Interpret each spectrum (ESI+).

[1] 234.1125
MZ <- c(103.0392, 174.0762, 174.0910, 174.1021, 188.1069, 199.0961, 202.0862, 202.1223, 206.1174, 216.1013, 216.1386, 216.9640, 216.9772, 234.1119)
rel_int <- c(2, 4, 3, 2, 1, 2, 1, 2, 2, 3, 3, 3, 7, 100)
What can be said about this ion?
Composition C13H16NO3+; not identified further. A better scan would help confirm this. Retention time: 3.4 min.

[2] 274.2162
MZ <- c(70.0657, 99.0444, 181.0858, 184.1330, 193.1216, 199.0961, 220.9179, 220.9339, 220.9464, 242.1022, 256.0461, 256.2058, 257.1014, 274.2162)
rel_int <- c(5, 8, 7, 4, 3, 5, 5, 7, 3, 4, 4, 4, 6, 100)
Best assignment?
Mass differences fit H2O to 256.2058. Retention time: 3.4 min.

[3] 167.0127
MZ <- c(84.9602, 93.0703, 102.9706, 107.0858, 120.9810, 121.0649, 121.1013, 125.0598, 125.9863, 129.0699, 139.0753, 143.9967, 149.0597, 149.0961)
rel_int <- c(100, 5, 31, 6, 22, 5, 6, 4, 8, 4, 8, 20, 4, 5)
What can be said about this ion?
Reads as inorganic or metal-containing ion. Confidence 0.80. Retention time: 3.5 min.

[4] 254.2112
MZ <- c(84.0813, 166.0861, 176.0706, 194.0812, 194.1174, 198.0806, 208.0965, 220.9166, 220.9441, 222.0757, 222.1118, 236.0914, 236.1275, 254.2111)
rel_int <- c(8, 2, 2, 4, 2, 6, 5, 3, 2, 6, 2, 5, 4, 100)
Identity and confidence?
Best ion formula, uncertain: C15H28NO2+. Retention time: 3.5 min.

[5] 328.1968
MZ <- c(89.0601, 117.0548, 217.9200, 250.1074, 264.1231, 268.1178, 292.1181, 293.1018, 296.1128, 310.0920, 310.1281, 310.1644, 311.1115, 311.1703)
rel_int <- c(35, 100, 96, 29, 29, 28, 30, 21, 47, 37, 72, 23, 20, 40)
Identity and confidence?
Mass differences fit NH3 to 311.1703. Fragments with one fitting formula: 117.0548 C5H9O3+, 89.0601 C4H9O2+. Possible markers: 89.0601 (polyethylene glycol unit). Retention time: 3.5 min.

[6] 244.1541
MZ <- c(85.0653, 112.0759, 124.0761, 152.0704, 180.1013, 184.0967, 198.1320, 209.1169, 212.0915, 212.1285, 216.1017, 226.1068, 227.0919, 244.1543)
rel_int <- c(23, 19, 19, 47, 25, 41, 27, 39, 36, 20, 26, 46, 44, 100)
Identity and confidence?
Best ion formula, uncertain: C12H22NO4+. Confidence 0.77. Retention time: 3.5 min.
Assigned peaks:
- 85.0653: C5H9O+
- 112.0759: C6H10NO+
- 124.0761: C7H10NO+
- 180.1013: C10H14NO2+ loss of C2H8O2
- 184.0967: C9H14NO3+ loss of C3H8O
- 209.1169: C12H17O3+ loss of H2O + NH3
- 212.1285: C11H18NO3+ loss of CH4O
- 244.1543: C12H22NO4+ (precursor)

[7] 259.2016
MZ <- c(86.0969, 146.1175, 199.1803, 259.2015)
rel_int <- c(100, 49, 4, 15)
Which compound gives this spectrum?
Likely Leu-leu-ome, COC(=O)C(CC(C)C)NC(=O)C(N)CC(C)C or a close isomer (C13H26N2O3, [M+H]+). Likely class: Carboxylic acids and derivatives. Confidence 0.78. Retention time: 3.5 min.
Assigned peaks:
- 86.0969: C5H12N+
- 146.1175: C7H16NO2+
- 199.1803: C11H23N2O+ loss of C2H4O2
- 259.2015: C13H27N2O3+ (precursor)
Structure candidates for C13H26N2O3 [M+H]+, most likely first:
- 26% Leu-leu-ome, COC(=O)C(CC(C)C)NC(=O)C(N)CC(C)C
- 74% not listed

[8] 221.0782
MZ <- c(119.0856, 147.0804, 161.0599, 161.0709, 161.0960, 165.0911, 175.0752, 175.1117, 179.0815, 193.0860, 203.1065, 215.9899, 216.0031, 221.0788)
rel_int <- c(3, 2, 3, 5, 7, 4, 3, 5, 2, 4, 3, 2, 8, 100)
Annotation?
Composition C10H14NaO4+; not identified further. Another ion of the same compound would help confirm this. Retention time: 3.5 min.

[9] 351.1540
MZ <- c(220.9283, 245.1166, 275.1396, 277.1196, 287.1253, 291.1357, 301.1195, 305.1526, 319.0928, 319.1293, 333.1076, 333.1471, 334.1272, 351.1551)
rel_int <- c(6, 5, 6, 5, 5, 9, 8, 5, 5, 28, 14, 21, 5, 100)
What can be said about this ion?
Best ion formula, uncertain: C17H23N2O6+. A better scan would help confirm this. Confidence 0.88. Retention time: 3.5 min.
Assigned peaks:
- 275.1396: C15H19N2O3+ loss of C2H4O3
- 277.1196: C14H17N2O4+ loss of C3H6O2
- 301.1195: C16H17N2O4+ loss of CH6O2
- 319.1293: C16H19N2O5+ loss of CH4O
- 351.1551: C17H23N2O6+ (precursor)
Structure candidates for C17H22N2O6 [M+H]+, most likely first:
- 24% NC1C2C(CC(=O)O)OCC=C3CN4CCC1(C(=O)C(=O)O)C4CC32
- 7% COCCNC(=O)c1c(-c2ccc(OC)c(OC)c2)noc1C(C)O
- 69% not listed

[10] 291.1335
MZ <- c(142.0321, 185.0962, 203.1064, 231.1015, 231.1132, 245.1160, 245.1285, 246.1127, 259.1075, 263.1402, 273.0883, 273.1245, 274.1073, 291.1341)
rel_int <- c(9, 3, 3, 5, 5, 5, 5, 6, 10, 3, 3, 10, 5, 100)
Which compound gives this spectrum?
Best ion formula, uncertain: C15H19N2O4+. Confidence 0.65. Retention time: 3.5 min.
Assigned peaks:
- 185.0962: C13H13O+
- 203.1064: C13H15O2+ loss of C2H4N2O2
- 231.1015: C14H15O3+ loss of CH4N2O
- 231.1132: C13H15N2O2+ loss of C2H4O2
- 245.1285: C14H17N2O2+ loss of CH2O2
- 246.1127: C14H16NO3+ loss of CH3NO
- 259.1075: C14H15N2O3+ loss of CH4O
- 263.1402: C14H19N2O3+ loss of CO
- 273.1245: C15H17N2O3+ loss of H2O
- 274.1073: C15H16NO4+ loss of NH3
- 291.1341: C15H19N2O4+ (precursor)

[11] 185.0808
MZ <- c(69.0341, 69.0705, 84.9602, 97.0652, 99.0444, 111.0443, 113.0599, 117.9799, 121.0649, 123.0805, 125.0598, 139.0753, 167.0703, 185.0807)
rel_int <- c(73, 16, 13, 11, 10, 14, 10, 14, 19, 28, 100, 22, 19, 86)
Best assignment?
Likely formula C9H12O4 ([M+H]+, ion C9H13O4+). Confidence 0.84. Retention time: 3.5 min.
Assigned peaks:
- 69.0341: C4H5O+
- 69.0705: C5H9+
- 97.0652: C6H9O+ loss of C3H4O3
- 99.0444: C5H7O2+ loss of C4H6O2
- 111.0443: C6H7O2+ loss of C3H6O2
- 113.0599: C6H9O2+ loss of C3H4O2
- 121.0649: C8H9O+ loss of CH2O2 + H2O
- 123.0805: C8H11O+ loss of CH2O3
- 125.0598: C7H9O2+ loss of C2H4O2
- 139.0753: C8H11O2+ loss of CH2O2
- 167.0703: C9H11O3+ loss of H2O
- 185.0807: C9H13O4+ (precursor)

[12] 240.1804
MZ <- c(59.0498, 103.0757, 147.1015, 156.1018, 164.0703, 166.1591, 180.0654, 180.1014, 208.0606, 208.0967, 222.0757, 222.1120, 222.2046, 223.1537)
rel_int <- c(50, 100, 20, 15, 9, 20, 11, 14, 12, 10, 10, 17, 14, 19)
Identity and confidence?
[M+NH4]+ of C10H22O5, probably Tetraglyme, COCCOCCOCCOCCOC. Likely class: Organooxygen compounds. Confidence 0.86. Retention time: 3.5 min.
Assigned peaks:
- 59.0498: C3H7O+
- 103.0757: C5H11O2+ from *CCOCCOC
- 147.1015: C7H15O3+ from *CCOCCOCCOC
- 156.1018: C8H14NO2+ loss of C2H12O3
- 223.1537: C10H23O5+ loss of NH3
Structure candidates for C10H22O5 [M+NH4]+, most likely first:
- 86% Tetraglyme, COCCOCCOCCOCCOC
- 14% not listed

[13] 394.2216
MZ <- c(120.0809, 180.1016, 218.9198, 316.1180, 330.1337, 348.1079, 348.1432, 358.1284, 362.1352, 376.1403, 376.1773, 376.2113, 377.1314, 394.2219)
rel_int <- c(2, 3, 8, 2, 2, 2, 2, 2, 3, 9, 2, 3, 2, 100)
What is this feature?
Composition C21H32NO6+; not identified further. A better scan would help confirm this. Retention time: 3.5 min.

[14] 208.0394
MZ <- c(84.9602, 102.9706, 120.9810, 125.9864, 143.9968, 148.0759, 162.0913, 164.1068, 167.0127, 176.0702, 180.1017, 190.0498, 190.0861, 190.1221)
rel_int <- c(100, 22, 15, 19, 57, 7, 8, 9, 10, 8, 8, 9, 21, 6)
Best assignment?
Reads as inorganic or metal-containing ion. Confidence 0.80. Retention time: 3.5 min.

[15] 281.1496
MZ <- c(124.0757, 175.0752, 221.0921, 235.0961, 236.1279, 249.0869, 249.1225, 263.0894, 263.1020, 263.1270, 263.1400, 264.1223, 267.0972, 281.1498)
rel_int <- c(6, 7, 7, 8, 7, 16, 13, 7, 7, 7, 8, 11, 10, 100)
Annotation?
Best ion formula, uncertain: C14H21N2O4+. A better scan would help confirm this. Confidence 0.89. Retention time: 3.6 min.
Assigned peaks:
- 124.0757: C7H10NO+
- 175.0752: C11H11O2+
- 221.0921: C11H13N2O3+ loss of C3H8O
- 235.0961: C13H15O4+ loss of CH6N2
- 236.1279: C13H18NO3+ loss of CH3NO
- 263.1400: C14H19N2O3+ loss of H2O
- 281.1498: C14H21N2O4+ (precursor)

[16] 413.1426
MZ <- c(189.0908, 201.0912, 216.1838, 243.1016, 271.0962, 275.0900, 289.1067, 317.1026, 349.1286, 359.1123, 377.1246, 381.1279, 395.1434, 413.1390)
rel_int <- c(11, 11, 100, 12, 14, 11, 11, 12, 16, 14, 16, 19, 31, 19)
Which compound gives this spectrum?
Composition C19H25O10+; not identified further. A better scan would help confirm this. Retention time: 3.6 min.

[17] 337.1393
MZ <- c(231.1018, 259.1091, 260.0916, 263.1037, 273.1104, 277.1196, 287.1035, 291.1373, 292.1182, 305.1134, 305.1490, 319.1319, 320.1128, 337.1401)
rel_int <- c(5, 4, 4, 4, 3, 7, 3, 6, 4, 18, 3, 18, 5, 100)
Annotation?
Likely formula C16H20N2O6 ([M+H]+, ion C16H21N2O6+). Confidence 0.83. Retention time: 3.6 min.
Assigned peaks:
- 231.1018: C14H15O3+
- 259.1091: C14H15N2O3+ loss of C2H6O3
- 260.0916: C14H14NO4+ loss of C2H7NO2
- 263.1037: C13H15N2O4+ loss of C3H6O2
- 277.1196: C14H17N2O4+ loss of C2H4O2
- 287.1035: C15H15N2O4+ loss of CH6O2
- 292.1182: C15H18NO5+ loss of CH3NO
- 305.1134: C15H17N2O5+ loss of CH4O
- 320.1128: C16H18NO6+ loss of NH3
- 337.1401: C16H21N2O6+ (precursor)

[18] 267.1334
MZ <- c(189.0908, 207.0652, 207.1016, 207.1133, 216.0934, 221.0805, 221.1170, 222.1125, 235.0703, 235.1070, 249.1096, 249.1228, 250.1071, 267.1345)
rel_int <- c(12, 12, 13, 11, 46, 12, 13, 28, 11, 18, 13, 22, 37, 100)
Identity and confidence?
Composition C13H19N2O4+; not identified further. Confidence 0.92. Retention time: 3.6 min.
Assigned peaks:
- 189.0908: C12H13O2+ loss of CH6N2O2
- 207.0652: C11H11O4+ loss of C2H8N2
- 207.1016: C12H15O3+ loss of CH4N2O
- 207.1133: C11H15N2O2+ loss of C2H4O2
- 221.0805: C12H13O4+ loss of CH6N2
- 222.1125: C12H16NO3+ loss of CH3NO
- 249.1228: C13H17N2O3+ loss of H2O
- 250.1071: C13H16NO4+ loss of NH3
- 267.1345: C13H19N2O4+ (precursor)

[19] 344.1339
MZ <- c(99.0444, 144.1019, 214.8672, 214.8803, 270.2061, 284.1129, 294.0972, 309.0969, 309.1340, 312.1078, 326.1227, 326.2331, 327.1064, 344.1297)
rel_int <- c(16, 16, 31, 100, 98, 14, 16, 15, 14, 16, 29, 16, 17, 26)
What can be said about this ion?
Likely formula C15H21NO8 ([M+H]+, ion C15H22NO8+). Retention time: 3.6 min.

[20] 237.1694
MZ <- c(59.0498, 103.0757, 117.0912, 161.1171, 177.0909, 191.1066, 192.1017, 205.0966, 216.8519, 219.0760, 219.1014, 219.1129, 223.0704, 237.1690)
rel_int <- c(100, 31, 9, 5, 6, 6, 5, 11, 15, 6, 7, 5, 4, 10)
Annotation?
Likely formula C11H24O5 ([M+H]+, ion C11H25O5+). Likely class: Organooxygen compounds. A better scan would help confirm this. Confidence 0.93. Retention time: 3.6 min.
Assigned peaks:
- 59.0498: C3H7O+
- 103.0757: C5H11O2+
- 117.0912: C6H13O2+
- 161.1171: C8H17O3+ loss of C3H8O2
- 237.1690: C11H25O5+ (precursor)

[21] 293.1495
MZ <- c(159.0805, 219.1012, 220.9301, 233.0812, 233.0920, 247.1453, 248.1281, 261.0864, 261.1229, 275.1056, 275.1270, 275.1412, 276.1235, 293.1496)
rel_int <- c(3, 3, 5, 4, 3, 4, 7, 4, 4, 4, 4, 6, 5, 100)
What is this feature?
Likely formula C15H20N2O4 ([M+H]+, ion C15H21N2O4+). Confidence 0.78. Retention time: 3.6 min.
Assigned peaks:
- 159.0805: C11H11O+
- 219.1012: C13H15O3+ loss of C2H6N2O
- 233.0812: C13H13O4+ loss of C2H8N2
- 233.0920: C12H13N2O3+ loss of C3H8O
- 247.1453: C14H19N2O2+ loss of CH2O2
- 248.1281: C14H18NO3+ loss of CH3NO
- 261.1229: C14H17N2O3+ loss of CH4O
- 276.1235: C15H18NO4+ loss of NH3
- 293.1496: C15H21N2O4+ (precursor)

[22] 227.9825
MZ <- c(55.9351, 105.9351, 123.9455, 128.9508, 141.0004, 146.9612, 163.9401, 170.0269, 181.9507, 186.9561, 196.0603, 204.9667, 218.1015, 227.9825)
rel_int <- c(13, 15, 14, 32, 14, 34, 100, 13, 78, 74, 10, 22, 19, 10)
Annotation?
Reads as inorganic or metal-containing ion. Confidence 0.80. Retention time: 3.6 min.

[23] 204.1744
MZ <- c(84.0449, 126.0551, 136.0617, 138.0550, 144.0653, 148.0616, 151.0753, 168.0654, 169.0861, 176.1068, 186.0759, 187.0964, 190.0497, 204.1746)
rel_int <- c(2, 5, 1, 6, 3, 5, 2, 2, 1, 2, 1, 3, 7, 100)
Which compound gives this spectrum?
Not annotated. Retention time: 3.7 min.

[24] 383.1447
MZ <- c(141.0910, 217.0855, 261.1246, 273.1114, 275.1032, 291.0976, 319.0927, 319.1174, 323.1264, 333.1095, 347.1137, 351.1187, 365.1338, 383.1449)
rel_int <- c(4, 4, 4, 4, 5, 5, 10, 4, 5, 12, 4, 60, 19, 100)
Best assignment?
Likely formula C17H22N2O8 ([M+H]+, ion C17H23N2O8+). Confidence 0.90. Retention time: 3.7 min.
Assigned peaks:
- 141.0910: C8H13O2+
- 217.0855: C13H13O3+
- 261.1246: C14H17N2O3+
- 275.1032: C14H15N2O4+
- 291.0976: C14H15N2O5+ loss of C3H8O3
- 319.0927: C15H15N2O6+ loss of C2H8O2
- 333.1095: C16H17N2O6+ loss of CH6O2
- 351.1187: C16H19N2O7+ loss of CH4O
- 383.1449: C17H23N2O8+ (precursor)

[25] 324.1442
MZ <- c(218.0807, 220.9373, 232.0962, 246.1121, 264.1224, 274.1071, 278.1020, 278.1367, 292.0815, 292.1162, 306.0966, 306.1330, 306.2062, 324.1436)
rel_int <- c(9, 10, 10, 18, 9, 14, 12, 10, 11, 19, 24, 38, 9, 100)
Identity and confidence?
Likely formula C16H21NO6 ([M+H]+, ion C16H22NO6+). Retention time: 3.7 min.

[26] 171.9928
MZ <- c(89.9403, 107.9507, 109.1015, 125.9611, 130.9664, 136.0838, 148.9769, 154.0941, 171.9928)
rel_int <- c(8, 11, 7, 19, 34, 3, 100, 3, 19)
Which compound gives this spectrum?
Reads as inorganic or metal-containing ion. Confidence 0.80. Retention time: 3.7 min.

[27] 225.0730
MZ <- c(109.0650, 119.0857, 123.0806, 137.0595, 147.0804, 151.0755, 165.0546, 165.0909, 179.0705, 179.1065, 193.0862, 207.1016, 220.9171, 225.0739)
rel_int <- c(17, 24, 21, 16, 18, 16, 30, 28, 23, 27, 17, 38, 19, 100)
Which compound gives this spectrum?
Best ion formula, uncertain: C9H14NaO5+. Retention time: 3.7 min.

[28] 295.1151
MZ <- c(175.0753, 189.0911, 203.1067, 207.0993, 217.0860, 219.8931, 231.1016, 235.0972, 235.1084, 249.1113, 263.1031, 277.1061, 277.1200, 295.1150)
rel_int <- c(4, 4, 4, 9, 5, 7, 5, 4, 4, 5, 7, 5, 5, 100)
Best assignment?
Composition C13H20NaO6+; not identified further. Another ion of the same compound would help confirm this. Retention time: 3.8 min.

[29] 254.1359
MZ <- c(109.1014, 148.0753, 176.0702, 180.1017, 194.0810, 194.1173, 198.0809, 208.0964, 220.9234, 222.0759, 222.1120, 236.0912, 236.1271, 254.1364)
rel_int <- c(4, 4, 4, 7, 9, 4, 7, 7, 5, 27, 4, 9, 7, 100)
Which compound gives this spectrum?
Composition C11H21NNaO4+; not identified further. Another ion of the same compound would help confirm this. Retention time: 3.8 min.

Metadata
Source given for the study: environmental samples
Method: laboratory 8
Extract: PPL solid-phase extraction
Material: algae extract 15% in marine DOM
Title: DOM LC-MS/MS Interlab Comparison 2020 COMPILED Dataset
